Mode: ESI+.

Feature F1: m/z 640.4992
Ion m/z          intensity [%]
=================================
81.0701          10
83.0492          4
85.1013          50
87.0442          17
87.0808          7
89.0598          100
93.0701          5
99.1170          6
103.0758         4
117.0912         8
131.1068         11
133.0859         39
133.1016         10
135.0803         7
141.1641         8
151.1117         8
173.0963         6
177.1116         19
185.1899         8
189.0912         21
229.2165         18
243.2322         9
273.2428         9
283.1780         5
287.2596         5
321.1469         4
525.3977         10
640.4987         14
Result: Tentative composition C33H70NO10+. Another ion of the same compound would help confirm this. (p = 0.67). It comes off at 11.1 min.
Peak formulas, by exact mass: m/z 81.0701 C6H9+; m/z 83.0492 C5H7O+; m/z 85.1013 C6H13+; m/z 87.0442 C4H7O2+; m/z 87.0808 C5H11O+; m/z 89.0598 C4H9O2+; m/z 93.0701 C7H9+; m/z 99.1170 C7H15+; m/z 103.0758 C5H11O2+; m/z 117.0912 C6H13O2+; m/z 131.1068 C7H15O2+; m/z 133.0859 C6H13O3+; m/z 133.1016 C10H13+; m/z 135.0803 C9H11O+; m/z 141.1641 C10H21+; m/z 151.1117 C10H15O+; m/z 173.0963 C12H13O+; m/z 177.1116 C8H17O4+; m/z 185.1899 C12H25O+; m/z 189.0912 C12H13O2+; m/z 229.2165 C14H29O2+; m/z 243.2322 C15H31O2+; m/z 273.2428 C16H33O3+; m/z 640.4987 precursor

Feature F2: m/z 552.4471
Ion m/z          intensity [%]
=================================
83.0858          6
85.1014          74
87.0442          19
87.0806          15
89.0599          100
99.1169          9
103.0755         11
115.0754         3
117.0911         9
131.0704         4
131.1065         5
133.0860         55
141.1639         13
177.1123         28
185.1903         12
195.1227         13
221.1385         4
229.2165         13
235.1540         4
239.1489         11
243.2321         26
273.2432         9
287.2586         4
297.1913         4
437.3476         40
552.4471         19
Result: Tentative composition C29H62NO8+. (p = 0.67). It comes off at 11.2 min.
Peak formulas, by exact mass: m/z 83.0858 C6H11+; m/z 85.1014 C6H13+; m/z 87.0442 C4H7O2+; m/z 87.0806 C5H11O+; m/z 99.1169 C7H15+; m/z 103.0755 C5H11O2+; m/z 117.0911 C6H13O2+; m/z 131.1065 C7H15O2+; m/z 141.1639 C10H21+; m/z 185.1903 C12H25O+; m/z 195.1227 C8H19O5+; m/z 229.2165 C14H29O2+; m/z 235.1540 C11H23O5+; m/z 239.1489 C10H23O6+; m/z 243.2321 C15H31O2+; m/z 273.2432 C16H33O3+; m/z 287.2586 C17H35O3+; m/z 297.1913 C13H29O7+; m/z 437.3476 C23H49O7+; m/z 552.4471 precursor

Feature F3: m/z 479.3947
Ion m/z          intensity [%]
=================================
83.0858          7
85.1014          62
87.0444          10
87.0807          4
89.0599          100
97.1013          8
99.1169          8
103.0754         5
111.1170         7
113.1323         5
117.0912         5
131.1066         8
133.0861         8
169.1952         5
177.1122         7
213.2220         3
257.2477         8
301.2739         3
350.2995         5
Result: Tentatively 3,6,9,12,15,18-Hexaoxadotriacontan-1-ol, CCCCCCCCCCCCCCOCCOCCOCCOCCOCCOCCO or a related isomer (C26H54O7, [M+H]+). Likely class: Organooxygen compounds. (p = 0.53). It comes off at 11.2 min.
Ranked candidates for C26H54O7 [M+H]+: 0.53 3,6,9,12,15,18-Hexaoxadotriacontan-1-ol, CCCCCCCCCCCCCCOCCOCCOCCOCCOCCOCCO; 0.47 other
Peak formulas, by exact mass: m/z 83.0858 C6H11+; m/z 85.1014 C6H13+; m/z 87.0444 C4H7O2+; m/z 87.0807 C5H11O+; m/z 97.1013 C7H13+; m/z 99.1169 C7H15+; m/z 103.0754 C5H11O2+; m/z 111.1170 C8H15+; m/z 113.1323 C8H17+; m/z 117.0912 C6H13O2+; m/z 131.1066 C7H15O2+; m/z 169.1952 C12H25+; m/z 257.2477 C16H33O2+

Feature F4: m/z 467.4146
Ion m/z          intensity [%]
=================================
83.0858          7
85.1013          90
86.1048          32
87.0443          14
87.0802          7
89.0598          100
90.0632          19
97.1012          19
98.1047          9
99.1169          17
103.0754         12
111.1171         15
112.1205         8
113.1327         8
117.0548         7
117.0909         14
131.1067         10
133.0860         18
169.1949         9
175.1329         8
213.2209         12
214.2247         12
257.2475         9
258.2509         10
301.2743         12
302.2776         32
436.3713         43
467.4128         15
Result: C25H56NO6+; most likely C25H52O6 as [M+NH4]+. No structure assigned. Likely class: Organooxygen compounds. The selected precursor is its M+1 isotope peak. (p = 0.89). It comes off at 11.3 min.

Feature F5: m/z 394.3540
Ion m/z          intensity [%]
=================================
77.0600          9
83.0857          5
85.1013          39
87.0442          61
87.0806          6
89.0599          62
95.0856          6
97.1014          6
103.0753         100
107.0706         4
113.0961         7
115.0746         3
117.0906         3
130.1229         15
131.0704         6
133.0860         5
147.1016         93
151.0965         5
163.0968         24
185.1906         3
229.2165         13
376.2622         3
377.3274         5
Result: Low-mass fragments fit 163.0968 C7H15O4+, 147.1016 C7H15O3+, 133.0860 C6H13O3+, 131.0704 C6H11O3+, 130.1229 C7H16NO+, 113.0961 C7H13O+, 103.0753 C5H11O2+, 97.1014 C7H13+, 95.0856 C7H11+, 89.0599 C4H9O2+, 87.0806 C5H11O+, 87.0442 C4H7O2+, 85.1013 C6H13+, 77.0600 C3H9O2+. It comes off at 11.5 min.

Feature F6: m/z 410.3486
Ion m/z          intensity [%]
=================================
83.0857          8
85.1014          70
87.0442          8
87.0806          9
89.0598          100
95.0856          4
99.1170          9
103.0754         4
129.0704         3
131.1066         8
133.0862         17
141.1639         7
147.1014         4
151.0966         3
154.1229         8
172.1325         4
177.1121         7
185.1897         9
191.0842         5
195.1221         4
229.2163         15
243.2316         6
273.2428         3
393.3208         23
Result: Tentatively 2-[2-[2-[2-(2-undecoxyethoxy)ethoxy]ethoxy]ethoxy]ethanol, CCCCCCCCCCCOCCOCCOCCOCCOCCO or a related isomer (C21H44O6, [M+NH4]+). (p = 0.51). It comes off at 11.5 min.
Peak formulas, by exact mass: m/z 83.0857 C6H11+; m/z 85.1014 C6H13+; m/z 87.0442 C4H7O2+; m/z 87.0806 C5H11O+; m/z 99.1170 C7H15+; m/z 131.1066 C7H15O2+; m/z 141.1639 C10H21+; m/z 154.1229 C9H16NO+; m/z 185.1897 C12H25O+; m/z 195.1221 C8H19O5+; m/z 393.3208 C21H45O6+ (loss of NH3)

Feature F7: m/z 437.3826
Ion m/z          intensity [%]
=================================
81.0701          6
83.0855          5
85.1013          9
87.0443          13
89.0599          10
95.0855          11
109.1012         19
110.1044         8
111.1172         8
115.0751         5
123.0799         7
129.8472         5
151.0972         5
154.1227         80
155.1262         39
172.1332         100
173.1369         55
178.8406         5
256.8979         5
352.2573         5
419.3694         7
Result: C27H50NO3+; most likely C27H49NO3 as [M+H]+. No structure assigned. The selected precursor is its M+1 isotope peak. (p = 0.77). It comes off at 11.5 min.

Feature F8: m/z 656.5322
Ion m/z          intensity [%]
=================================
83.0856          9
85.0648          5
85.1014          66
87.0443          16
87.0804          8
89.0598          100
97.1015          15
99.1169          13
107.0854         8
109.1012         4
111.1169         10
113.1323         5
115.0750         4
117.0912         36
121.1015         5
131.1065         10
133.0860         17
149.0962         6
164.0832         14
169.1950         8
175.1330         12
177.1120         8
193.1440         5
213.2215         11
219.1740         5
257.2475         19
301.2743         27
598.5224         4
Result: Tentatively CCCCCCCCCCCCCCCCOCCOCCOCCOCCOCCOCCOCCOCCOCCO or a related isomer (C34H70O10, [M+NH4]+). Likely class: Organooxygen compounds. (p = 0.52). It comes off at 11.5 min.
Peak formulas, by exact mass: m/z 83.0856 C6H11+; m/z 85.0648 C5H9O+; m/z 85.1014 C6H13+; m/z 87.0443 C4H7O2+; m/z 87.0804 C5H11O+; m/z 97.1015 C7H13+; m/z 99.1169 C7H15+; m/z 107.0854 C8H11+; m/z 109.1012 C8H13+; m/z 111.1169 C8H15+; m/z 113.1323 C8H17+; m/z 115.0750 C6H11O2+; m/z 117.0912 C6H13O2+; m/z 121.1015 C9H13+; m/z 131.1065 C7H15O2+; m/z 149.0962 C10H13O+; m/z 164.0832 C10H12O2+•; m/z 169.1950 C12H25+; m/z 175.1330 C9H19O3+; m/z 193.1440 C9H21O4+; m/z 213.2215 C14H29O+; m/z 219.1740 C15H23O+; m/z 257.2475 C16H33O2+; m/z 301.2743 C18H37O3+

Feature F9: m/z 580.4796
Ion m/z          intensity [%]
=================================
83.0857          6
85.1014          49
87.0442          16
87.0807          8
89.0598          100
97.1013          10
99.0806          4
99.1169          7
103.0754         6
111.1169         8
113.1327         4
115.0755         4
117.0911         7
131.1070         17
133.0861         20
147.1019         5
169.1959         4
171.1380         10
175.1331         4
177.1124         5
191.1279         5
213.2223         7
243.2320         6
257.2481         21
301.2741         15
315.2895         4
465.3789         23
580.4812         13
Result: C31H66NO8+; most likely C31H62O8 as [M+NH4]+. No structure assigned. (p = 0.87). It comes off at 11.5 min.
Ranked candidates for C31H62O8 [M+NH4]+: 0.16 C=CCOCCOCCOCCOCCOCCOCCOCCOCCCCCCCCCCCCCC (in silico); 0.84 other
Peak formulas, by exact mass: m/z 83.0857 C6H11+; m/z 85.1014 C6H13+; m/z 87.0442 C4H7O2+; m/z 87.0807 C5H11O+; m/z 97.1013 C7H13+; m/z 99.1169 C7H15+; m/z 103.0754 C5H11O2+; m/z 111.1169 C8H15+; m/z 117.0911 C6H13O2+; m/z 131.1070 C7H15O2+; m/z 147.1019 C7H15O3+; m/z 171.1380 C10H19O2+; m/z 191.1279 C9H19O4+; m/z 213.2223 C14H29O+; m/z 243.2320 C15H31O2+; m/z 257.2481 C16H33O2+; m/z 301.2741 C18H37O3+; m/z 465.3789 C25H53O7+; m/z 580.4812 precursor

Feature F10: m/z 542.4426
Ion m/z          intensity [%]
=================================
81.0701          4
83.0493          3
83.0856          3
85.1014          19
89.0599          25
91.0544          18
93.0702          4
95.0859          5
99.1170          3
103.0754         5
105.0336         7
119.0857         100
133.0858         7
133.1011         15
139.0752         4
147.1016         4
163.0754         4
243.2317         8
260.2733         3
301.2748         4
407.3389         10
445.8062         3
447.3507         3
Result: Tentative composition C31H60NO6+. (p = 0.65). It comes off at 12.0 min.
Ranked candidates for C31H56O6 [M+NH4]+: 0.38 CCCCC(C)C1CCC2C3C(OCCO)CC4CC(OCCO)CCC4(C)C3CC(OCCO)C12C; 0.62 other
Peak formulas, by exact mass: m/z 85.1014 C6H13+; m/z 91.0544 C7H7+; m/z 95.0859 C7H11+; m/z 103.0754 C5H11O2+; m/z 105.0336 C7H5O+; m/z 119.0857 C9H11+; m/z 133.1011 C10H13+; m/z 139.0752 C8H11O2+; m/z 243.2317 C15H31O2+; m/z 301.2748 C18H37O3+

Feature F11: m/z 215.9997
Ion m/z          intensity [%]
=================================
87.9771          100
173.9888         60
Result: Likely inorganic or metal-containing ion. (p = 0.65). It comes off at 12.6 min.

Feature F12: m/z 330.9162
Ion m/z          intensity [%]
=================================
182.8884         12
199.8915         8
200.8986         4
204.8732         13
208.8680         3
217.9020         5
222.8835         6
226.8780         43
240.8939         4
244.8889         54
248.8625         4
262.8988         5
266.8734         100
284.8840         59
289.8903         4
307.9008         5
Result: Likely inorganic or metal-containing ion. (p = 0.80). It comes off at 13.2 min.

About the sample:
Source given for the study: environmental samples
MS platform: Q Exactive
Study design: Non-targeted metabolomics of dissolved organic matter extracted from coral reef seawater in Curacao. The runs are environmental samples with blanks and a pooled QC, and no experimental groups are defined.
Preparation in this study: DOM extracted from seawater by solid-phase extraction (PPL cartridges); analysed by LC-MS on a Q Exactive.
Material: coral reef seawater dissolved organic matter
Method: Q Exactive LC-MS
Extract: solid-phase extraction (PPL)
Setting: coral reef
Data set: DOM - Curacao Coral Reef
